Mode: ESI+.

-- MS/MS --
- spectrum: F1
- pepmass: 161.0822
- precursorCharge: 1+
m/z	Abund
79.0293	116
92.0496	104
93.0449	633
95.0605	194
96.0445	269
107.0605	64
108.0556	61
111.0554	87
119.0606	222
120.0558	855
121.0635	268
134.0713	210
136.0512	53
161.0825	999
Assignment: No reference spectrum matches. No formula scored well. By mass alone: 120.0558 C6H6N3+, 96.0445 C5H6NO+, 93.0449 C5H5N2+. Elutes at 0.5 min.

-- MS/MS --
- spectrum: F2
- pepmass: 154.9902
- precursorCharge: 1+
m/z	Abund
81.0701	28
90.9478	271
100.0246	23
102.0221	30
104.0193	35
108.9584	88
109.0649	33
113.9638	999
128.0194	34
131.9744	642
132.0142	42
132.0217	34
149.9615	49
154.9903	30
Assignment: Likely inorganic or metal-containing ion. (p = 0.80). Elutes at 0.5 min.

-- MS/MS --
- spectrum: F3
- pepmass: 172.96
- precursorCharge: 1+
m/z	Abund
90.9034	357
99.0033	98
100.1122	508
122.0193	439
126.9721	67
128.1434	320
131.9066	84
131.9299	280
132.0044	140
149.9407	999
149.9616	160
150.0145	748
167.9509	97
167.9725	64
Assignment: Likely inorganic or metal-containing ion. (p = 0.80). Elutes at 0.5 min.

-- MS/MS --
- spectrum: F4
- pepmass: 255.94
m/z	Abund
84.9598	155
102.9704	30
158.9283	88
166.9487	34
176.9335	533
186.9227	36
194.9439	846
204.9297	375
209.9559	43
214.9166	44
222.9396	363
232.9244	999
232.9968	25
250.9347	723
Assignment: Likely inorganic or metal-containing ion. (p = 0.80). Elutes at 0.6 min.

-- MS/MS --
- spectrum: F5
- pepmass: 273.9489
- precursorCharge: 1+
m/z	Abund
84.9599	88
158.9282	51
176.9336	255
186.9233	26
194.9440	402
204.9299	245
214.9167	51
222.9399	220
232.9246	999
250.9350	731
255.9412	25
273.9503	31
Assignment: Likely inorganic or metal-containing ion. (p = 0.80). Elutes at 0.6 min.

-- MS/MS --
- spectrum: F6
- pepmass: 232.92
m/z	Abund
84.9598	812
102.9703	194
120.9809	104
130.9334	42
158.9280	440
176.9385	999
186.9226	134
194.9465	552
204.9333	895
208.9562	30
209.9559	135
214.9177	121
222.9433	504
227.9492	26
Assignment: Likely inorganic or metal-containing ion. (p = 0.80). Elutes at 0.6 min.

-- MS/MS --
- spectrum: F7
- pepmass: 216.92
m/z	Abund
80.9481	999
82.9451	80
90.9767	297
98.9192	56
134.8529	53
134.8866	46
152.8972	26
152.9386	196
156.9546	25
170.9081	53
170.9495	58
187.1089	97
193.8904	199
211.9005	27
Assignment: Likely inorganic or metal-containing ion. (p = 0.80). Elutes at 0.6 min.

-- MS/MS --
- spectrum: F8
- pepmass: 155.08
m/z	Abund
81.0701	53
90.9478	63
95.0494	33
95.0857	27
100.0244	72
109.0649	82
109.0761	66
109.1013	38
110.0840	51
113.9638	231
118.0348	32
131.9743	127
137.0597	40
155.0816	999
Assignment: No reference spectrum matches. No formula scored well. By mass alone: 109.0761 C6H9N2+, 109.0649 C7H9O+, 81.0701 C6H9+. Elutes at 0.7 min.

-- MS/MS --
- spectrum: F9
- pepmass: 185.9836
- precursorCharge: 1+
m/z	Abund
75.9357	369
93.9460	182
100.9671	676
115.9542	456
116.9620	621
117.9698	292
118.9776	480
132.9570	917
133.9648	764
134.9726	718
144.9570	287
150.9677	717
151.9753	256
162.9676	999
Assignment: Likely inorganic or metal-containing ion. (p = 0.80). Elutes at 0.8 min.

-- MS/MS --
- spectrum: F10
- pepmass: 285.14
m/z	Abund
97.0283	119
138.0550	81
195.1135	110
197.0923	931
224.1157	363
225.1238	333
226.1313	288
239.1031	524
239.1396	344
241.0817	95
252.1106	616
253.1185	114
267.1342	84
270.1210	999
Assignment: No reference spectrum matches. No formula scored well. Elutes at 1.1 min.

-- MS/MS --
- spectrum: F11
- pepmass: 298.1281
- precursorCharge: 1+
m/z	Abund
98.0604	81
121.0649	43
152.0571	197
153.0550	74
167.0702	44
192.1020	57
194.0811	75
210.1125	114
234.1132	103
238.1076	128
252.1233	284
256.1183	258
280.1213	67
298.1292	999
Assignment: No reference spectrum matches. No formula scored well. By mass alone: 153.0550 C8H9O3+, 121.0649 C8H9O+, 98.0604 C5H8NO+. Elutes at 1.7 min.

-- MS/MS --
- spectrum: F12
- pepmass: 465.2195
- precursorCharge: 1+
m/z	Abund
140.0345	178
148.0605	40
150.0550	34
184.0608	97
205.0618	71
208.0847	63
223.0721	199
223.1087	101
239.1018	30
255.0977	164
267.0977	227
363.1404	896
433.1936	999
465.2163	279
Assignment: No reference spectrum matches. No formula scored well. By mass alone: 140.0345 C6H6NO3+. Elutes at 2.0 min.

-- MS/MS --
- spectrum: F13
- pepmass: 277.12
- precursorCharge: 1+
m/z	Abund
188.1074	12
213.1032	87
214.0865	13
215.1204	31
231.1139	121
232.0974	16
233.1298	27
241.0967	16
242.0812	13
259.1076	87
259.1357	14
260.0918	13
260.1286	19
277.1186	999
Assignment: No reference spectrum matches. No formula scored well. Elutes at 2.1 min.

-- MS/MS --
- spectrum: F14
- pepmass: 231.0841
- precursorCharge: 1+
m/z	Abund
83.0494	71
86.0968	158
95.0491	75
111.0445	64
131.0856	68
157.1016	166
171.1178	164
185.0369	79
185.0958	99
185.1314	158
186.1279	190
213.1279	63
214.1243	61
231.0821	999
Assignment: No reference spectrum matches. No formula scored well. By mass alone: 131.0856 C10H11+, 95.0491 C6H7O+. Elutes at 2.1 min.

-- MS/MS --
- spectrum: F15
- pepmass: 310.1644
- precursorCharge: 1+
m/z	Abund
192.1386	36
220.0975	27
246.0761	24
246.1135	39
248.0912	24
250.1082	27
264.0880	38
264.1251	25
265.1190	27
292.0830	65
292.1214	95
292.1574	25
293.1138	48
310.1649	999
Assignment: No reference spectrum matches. No formula scored well. Elutes at 2.1 min.

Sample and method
Source given for the study: environmental samples
Mass spectrometer: Q Exactive
Run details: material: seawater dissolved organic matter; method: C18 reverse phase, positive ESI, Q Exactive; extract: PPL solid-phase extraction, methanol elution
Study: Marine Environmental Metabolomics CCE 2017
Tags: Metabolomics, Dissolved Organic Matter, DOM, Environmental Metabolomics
